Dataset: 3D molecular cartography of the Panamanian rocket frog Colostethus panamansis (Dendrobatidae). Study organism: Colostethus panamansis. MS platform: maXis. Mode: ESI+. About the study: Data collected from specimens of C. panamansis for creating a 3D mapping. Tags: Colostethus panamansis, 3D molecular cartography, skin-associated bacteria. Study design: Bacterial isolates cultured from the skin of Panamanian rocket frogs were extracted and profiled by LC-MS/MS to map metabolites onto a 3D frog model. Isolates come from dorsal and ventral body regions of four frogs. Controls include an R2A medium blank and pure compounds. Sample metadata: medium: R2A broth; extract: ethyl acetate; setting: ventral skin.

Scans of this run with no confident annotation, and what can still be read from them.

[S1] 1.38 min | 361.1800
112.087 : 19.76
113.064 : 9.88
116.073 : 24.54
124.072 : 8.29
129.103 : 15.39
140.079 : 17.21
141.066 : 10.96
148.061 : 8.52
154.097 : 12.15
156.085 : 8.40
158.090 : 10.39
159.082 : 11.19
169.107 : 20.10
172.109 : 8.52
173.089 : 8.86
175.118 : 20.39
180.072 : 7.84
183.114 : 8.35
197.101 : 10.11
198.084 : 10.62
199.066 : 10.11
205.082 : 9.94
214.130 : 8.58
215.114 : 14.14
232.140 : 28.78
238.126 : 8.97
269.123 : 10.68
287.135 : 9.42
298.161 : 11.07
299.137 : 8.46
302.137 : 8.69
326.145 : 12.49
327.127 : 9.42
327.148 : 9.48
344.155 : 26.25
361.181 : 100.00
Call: Mass differences fit NH3 to 344.155, H2O + NH3 to 326.145, C5H7NO3 to 232.140.

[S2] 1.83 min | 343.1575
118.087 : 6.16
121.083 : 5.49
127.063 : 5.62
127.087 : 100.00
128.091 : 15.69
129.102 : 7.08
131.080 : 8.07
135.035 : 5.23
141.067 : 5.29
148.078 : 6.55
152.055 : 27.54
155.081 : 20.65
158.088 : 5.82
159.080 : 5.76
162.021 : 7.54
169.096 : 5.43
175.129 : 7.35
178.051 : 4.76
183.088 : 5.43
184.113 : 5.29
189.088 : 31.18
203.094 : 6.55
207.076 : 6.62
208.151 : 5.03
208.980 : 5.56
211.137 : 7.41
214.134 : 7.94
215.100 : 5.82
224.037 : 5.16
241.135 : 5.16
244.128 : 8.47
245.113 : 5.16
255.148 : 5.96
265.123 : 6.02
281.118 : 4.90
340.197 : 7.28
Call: Fragments with one fitting formula: 131.080 C5H11N2O2+, 118.087 C5H12NO2+.

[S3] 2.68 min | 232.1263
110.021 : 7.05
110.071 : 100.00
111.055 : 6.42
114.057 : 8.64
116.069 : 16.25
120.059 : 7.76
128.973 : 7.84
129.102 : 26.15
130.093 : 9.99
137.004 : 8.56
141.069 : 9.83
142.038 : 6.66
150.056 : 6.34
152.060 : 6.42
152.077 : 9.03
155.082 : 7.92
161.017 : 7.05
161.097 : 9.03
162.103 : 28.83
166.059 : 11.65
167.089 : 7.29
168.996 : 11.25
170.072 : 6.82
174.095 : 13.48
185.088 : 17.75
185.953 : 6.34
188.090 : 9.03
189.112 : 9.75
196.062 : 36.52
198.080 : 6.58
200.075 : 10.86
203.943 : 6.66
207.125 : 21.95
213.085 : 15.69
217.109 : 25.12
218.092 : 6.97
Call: Fragments with one fitting formula: 116.069 C5H10NO2+.

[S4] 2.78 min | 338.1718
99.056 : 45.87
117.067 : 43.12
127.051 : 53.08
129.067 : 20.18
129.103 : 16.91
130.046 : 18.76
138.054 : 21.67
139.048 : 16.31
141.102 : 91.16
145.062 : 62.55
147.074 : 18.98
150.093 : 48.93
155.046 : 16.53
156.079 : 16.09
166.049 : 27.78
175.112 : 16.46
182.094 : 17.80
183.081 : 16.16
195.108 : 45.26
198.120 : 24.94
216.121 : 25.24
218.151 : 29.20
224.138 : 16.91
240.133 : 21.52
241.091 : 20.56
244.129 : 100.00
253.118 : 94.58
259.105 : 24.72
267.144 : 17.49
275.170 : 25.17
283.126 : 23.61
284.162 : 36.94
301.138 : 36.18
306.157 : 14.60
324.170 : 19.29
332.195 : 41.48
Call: Candidate ion formulas, none certain: C16H24N3O5+ 0.16.

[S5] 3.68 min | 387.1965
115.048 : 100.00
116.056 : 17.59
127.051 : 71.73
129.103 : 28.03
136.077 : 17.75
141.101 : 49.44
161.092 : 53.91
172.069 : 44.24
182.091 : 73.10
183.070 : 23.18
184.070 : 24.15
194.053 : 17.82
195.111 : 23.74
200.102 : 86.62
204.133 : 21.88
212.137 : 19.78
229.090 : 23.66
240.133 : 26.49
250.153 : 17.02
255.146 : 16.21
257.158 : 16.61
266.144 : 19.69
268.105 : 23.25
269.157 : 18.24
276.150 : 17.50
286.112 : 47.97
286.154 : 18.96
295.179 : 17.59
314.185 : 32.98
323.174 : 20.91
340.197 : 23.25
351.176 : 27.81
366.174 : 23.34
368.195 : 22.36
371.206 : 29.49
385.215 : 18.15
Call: Mass differences fit 2 H2O to 351.176. Fragments with one fitting formula: 115.048 C4H7N2O2+.

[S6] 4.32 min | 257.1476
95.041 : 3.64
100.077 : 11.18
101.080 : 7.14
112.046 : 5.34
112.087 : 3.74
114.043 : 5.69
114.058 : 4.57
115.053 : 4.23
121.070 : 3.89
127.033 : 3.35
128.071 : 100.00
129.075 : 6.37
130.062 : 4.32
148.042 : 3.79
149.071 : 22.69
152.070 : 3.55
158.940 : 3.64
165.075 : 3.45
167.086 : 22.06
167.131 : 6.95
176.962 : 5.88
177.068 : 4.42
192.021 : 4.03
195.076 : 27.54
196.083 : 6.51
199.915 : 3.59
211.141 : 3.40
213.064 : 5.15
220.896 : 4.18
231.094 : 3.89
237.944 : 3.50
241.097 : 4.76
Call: Candidate ion formulas, none certain: C12H21N2O4+ 0.15.

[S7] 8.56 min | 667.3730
127.087 : 18.44 <C6H11N2O+>
129.102 : 14.43 <C6H13N2O+>
136.074 : 11.04
155.081 : 67.82 <C7H11N2O2+>
169.137 : 27.05
175.110 : 11.25 <C7H15N2O3+>
183.147 : 91.70
184.151 : 13.66
197.128 : 48.90 <C10H17N2O2+>
201.126 : 13.54
211.142 : 12.72
226.118 : 63.82 <C10H16N3O3+>
226.152 : 38.84 <C6H20N5O4+>
240.171 : 23.08 <C12H22N3O2+>
244.131 : 13.35
254.149 : 43.43
255.154 : 16.00
268.162 : 18.14
272.159 : 95.90
273.163 : 19.19
283.139 : 21.58
311.208 : 46.31
312.211 : 11.83
329.180 : 100.00
330.183 : 21.45
339.204 : 21.73
350.221 : 11.78
368.229 : 35.89
396.222 : 28.37
464.288 : 10.76
539.318 : 48.78
540.316 : 11.50
564.347 : 11.19 <C27H46N7O6+>
592.337 : 21.86 <C29H46N5O8+ (CH5N3O lost)>
596.344 : 11.58 <C27H46N7O8+ (C3H5NO lost)>
667.378 : 85.01 <C30H51N8O9+ precursor>
Call: C30H51N8O9+; most likely C30H50N8O9 as [M+H]+. No structure assigned. Class: Polypeptides.

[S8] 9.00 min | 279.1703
103.054 : 5.62 <C8H7+>
104.057 : 5.30
107.052 : 5.08
116.070 : 4.32 <C5H10NO2+>
119.073 : 3.69
120.081 : 100.00 <C8H10N+>
121.082 : 5.75
136.071 : 8.27
137.101 : 5.12
139.083 : 4.58
144.080 : 3.91
146.056 : 4.32
148.153 : 4.36
149.064 : 4.04
154.062 : 4.54
155.124 : 4.22
158.087 : 3.82
161.087 : 4.45
166.081 : 3.87
168.083 : 8.45
170.138 : 4.45
176.071 : 4.18 <C10H10NO2+>
185.105 : 34.20
186.109 : 6.65
188.069 : 4.00
191.077 : 4.58
201.047 : 5.30
202.049 : 5.39
204.866 : 4.40
218.068 : 4.14
231.107 : 24.63
232.121 : 9.62
247.130 : 4.50
263.214 : 6.43
271.173 : 3.96
277.113 : 5.17
Call: Tentatively Phenylalanylisoleucine, CCC(C)C(NC(=O)C(N)Cc1ccccc1)C(=O)O or a related isomer (C15H22N2O3, [M+H]+). Class: Carboxylic acids and derivatives.

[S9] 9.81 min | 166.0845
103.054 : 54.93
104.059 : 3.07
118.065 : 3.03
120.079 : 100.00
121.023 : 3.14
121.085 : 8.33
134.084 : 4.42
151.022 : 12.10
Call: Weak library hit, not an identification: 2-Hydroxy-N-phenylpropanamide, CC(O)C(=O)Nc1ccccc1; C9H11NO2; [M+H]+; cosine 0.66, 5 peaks. Candidate ion formulas, none certain: C9H12NO2+ 0.54. Top candidate: [M+H]+ of C9H11NO2. If C9H12NO2+: fragment formulas: 120.079 C8H10N+, 103.054 C8H7+. Mass differences fit CH2O2 to 120.079.

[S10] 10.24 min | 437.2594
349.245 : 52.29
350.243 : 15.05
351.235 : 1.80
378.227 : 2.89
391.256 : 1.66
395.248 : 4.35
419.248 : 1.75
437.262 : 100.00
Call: Candidate ion formulas, none certain: C18H37N4O8+ 0.26.

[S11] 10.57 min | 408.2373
119.041 : 5.10
120.055 : 3.81
120.079 : 6.14
135.039 : 3.61
136.074 : 100.00 <C8H10NO+>
136.105 : 5.74
137.011 : 5.18
137.076 : 4.21
147.040 : 6.54
151.045 : 4.82
155.017 : 3.97
157.082 : 4.78
163.138 : 6.26
164.071 : 3.89
165.052 : 18.33
166.052 : 3.53
169.032 : 4.41
171.014 : 9.59
172.014 : 9.11
173.001 : 3.73
175.011 : 4.41
181.152 : 3.41
182.080 : 22.95 <C9H12NO3+>
188.025 : 4.50
209.935 : 4.17
222.108 : 3.97
225.124 : 4.41
255.145 : 3.57
258.095 : 3.37
270.088 : 3.29
323.191 : 5.78
330.070 : 4.21
344.216 : 11.92
345.222 : 8.51
346.218 : 4.86
362.161 : 4.50
Call: C22H34NO6+; most likely C22H33NO6 as [M+H]+. No structure assigned. Class: Carboxylic acids and derivatives.
Candidates for C22H33NO6 [M+H]+, with the chance of each: 0.21 O=C(O)CCCCCCCCCCCC(=O)NC(Cc1ccc(O)cc1)C(=O)O (in silico) | 0.79 not listed

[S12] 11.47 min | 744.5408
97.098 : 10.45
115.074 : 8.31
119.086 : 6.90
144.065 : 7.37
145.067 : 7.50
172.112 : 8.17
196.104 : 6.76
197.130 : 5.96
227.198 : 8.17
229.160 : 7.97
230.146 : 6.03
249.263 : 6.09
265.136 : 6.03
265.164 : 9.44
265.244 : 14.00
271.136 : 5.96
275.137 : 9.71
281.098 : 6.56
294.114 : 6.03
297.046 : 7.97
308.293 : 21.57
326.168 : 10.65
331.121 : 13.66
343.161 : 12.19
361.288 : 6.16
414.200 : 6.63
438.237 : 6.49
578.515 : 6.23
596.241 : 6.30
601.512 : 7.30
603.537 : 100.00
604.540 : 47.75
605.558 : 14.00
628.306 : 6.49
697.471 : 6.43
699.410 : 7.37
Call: Candidate ion formulas, none certain: C44H74NO8+ 0.31.

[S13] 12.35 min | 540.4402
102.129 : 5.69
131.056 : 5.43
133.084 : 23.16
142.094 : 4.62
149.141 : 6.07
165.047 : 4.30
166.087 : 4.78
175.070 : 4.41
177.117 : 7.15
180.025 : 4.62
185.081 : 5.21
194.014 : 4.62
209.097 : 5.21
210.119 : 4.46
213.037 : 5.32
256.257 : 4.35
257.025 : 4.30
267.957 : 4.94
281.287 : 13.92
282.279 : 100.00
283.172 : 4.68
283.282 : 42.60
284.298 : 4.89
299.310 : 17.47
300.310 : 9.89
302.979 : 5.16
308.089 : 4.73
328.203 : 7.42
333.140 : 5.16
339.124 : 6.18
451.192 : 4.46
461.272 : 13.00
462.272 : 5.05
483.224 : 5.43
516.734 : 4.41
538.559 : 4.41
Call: Fragments with one fitting formula: 149.141 C5H17N4O+, 102.129 C6H16N+.

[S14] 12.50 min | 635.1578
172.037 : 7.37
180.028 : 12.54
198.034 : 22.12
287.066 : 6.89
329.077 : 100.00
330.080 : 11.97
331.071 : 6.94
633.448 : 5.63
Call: Candidate ion formulas, none certain: C24H31N2O18+ 0.12.

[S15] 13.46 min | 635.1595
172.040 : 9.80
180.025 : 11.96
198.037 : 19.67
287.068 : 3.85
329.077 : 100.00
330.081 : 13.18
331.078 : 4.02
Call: Candidate ion formulas, none certain: C24H31N2O18+ 0.09.

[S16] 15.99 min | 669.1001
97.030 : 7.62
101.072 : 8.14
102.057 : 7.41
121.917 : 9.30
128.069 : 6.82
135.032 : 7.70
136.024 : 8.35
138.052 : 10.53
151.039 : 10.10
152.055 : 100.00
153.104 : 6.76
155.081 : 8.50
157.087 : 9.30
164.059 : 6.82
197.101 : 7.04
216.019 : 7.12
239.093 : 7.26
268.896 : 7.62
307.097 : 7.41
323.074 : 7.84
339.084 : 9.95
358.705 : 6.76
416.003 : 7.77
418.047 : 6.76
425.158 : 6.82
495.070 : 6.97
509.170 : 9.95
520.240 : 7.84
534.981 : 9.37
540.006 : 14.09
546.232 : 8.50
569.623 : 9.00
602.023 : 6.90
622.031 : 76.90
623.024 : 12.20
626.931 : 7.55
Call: Fragments with one fitting formula: 102.057 C4H8NO2+, 101.072 C4H9N2O+.
